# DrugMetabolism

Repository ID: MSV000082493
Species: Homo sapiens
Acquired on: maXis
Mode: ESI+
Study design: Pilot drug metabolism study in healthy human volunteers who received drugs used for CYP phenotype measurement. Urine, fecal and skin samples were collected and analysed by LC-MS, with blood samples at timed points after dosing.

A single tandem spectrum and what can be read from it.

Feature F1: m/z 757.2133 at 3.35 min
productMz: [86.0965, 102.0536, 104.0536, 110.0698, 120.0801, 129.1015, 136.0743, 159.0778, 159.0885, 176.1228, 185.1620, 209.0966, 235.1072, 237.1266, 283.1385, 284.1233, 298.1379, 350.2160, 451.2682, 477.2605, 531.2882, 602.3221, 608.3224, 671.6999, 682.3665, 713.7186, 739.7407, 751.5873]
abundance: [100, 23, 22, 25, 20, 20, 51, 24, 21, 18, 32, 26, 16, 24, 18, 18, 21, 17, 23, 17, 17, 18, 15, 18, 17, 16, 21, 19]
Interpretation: Fragments with one fitting formula: 120.0801 C8H10N+, 102.0536 C4H8NO2+, 86.0965 C5H12N+. Commonly read as 120.0801 (phenylalanine immonium), 86.0965 (leucine or isoleucine immonium), though other structures fit.
